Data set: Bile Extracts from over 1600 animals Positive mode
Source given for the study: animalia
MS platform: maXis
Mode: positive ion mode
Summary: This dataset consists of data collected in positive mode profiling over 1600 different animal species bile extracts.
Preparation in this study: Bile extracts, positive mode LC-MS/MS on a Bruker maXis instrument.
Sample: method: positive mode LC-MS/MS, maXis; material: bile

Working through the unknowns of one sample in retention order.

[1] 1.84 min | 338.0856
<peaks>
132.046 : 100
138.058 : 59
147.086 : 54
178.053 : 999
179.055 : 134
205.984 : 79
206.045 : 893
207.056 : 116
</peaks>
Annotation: Likely formula C15H15NO8 ([M+H]+, ion C15H16NO8+).

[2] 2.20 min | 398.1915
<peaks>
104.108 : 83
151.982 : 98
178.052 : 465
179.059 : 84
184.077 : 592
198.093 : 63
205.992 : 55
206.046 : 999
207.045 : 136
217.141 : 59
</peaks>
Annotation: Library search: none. Tentative formulas, best first: C18H28N3O7+ (86% of fragment height). Fragments with one fitting formula: 104.108 C5H14NO+.

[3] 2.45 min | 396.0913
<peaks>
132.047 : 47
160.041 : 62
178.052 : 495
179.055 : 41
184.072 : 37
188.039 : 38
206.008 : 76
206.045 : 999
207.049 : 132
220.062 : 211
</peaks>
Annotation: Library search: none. Formula: undetermined. Precursor loses C6H8O6 to 220.062.

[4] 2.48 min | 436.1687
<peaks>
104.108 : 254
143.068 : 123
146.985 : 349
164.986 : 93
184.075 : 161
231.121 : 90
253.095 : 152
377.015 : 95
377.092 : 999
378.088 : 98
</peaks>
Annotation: Best ion formula, uncertain: C16H32NNaO9P+. This ion alone may not settle the call.

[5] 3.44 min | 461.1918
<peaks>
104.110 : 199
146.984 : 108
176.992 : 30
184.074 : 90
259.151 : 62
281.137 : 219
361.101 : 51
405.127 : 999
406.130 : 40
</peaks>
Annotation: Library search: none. Formula: undetermined.

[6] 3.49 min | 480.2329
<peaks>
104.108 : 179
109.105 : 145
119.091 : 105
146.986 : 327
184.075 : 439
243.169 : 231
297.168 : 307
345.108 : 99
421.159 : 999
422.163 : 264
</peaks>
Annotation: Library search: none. Formula: undetermined. Precursor loses C3H9N to 421.159. Fragments with one fitting formula: 104.108 C5H14NO+. Often a marker: 104.108 (choline); isomers are possible.

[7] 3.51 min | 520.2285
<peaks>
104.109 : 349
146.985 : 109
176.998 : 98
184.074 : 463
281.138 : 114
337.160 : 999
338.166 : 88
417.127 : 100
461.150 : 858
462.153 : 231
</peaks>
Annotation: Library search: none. Formula: undetermined.

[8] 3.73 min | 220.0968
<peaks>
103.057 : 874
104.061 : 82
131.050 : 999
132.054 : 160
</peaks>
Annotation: The ion is C12H14NO3+. Some main peaks are unassigned, so the spectrum may be mixed.

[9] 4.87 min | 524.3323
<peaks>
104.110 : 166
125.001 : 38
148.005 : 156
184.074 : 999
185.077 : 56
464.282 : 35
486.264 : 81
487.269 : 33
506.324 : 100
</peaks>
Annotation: Tentatively the lipid LPC 17:1;O (C25H50NO8P, [M+H]+).
Peak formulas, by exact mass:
  506.324 C25H49NO7P+ loss of H2O

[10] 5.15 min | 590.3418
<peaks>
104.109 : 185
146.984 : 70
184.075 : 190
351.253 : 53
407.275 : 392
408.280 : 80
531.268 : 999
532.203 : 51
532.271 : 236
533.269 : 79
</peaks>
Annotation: Tentatively the lipid LPC 19:1;O2 (C27H54NO9P, [M+Na]+).
Peak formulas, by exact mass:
  531.268 C24H45NaO9P+ loss of C3H9N

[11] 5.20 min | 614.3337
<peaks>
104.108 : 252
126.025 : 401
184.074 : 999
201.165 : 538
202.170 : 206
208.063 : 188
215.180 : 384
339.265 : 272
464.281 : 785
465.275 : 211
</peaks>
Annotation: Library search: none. Formula: undetermined. Fragments with one fitting formula: 104.108 C5H14NO+. Often a marker: 104.108 (choline); isomers are possible.

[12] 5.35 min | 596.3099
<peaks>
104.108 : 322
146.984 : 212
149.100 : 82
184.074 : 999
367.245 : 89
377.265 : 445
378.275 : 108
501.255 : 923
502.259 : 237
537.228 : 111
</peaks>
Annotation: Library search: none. Formula: undetermined. Fragments with one fitting formula: 104.108 C5H14NO+. Often a marker: 104.108 (choline); isomers are possible.

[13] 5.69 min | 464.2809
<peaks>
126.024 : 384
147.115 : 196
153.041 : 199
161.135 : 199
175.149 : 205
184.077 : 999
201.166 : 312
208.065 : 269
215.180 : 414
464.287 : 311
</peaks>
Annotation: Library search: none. Formula: undetermined.

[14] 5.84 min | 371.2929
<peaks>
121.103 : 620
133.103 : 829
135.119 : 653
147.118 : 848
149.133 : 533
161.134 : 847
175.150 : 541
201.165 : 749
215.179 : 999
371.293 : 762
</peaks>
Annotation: [M+H-2H2O]+ of C25H42O4; probably Methyl Deoxycholate, COC(=O)CCC(C)C1CCC2C3CCC4CC(O)CCC4(C)C3CC(O)C12C or a near isomer.
Peak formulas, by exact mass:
  121.103 C9H13+
  133.103 C10H13+
  135.119 C10H15+
  147.118 C11H15+
  149.133 C11H17+
  161.134 C12H17+
  175.150 C13H19+
  201.165 C15H21+
  215.179 C16H23+
  371.293 precursor
Structure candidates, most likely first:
  Methyl Deoxycholate, COC(=O)CCC(C)C1CCC2C3CCC4CC(O)CCC4(C)C3CC(O)C12C as [M+H-2H2O]+: 0.47
  COC(=O)CCC(C)C1CCC2C3C(O)CC4CC(O)CCC4(C)C3CCC12C as [M+H-2H2O]+: 0.06
  COC(=O)CCC(C)C1CCC2C3CCC4C=CCCC4(C)C3CC(O)C12C as [M+H-H2O]+: 0.05
  COC(=O)CCC(C)C1CCC2C3CCC4CC(O)CCC4(C)C3C(O)CC12C as [M+H-2H2O]+: 0.05
  CC(CCC(=O)O)C1(C)CCC2C3C(O)CC4CC(O)CCC4(C)C3CCC21C as [M+H-2H2O]+: 0.03
  other: 0.34

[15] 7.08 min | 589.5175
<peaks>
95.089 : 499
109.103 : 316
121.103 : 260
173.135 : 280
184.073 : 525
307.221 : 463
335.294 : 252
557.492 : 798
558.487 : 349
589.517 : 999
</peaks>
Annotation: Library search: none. Formula: undetermined. Precursor loses CH4O to 557.492. Fragments with one fitting formula: 121.103 C9H13+, 109.103 C8H13+.
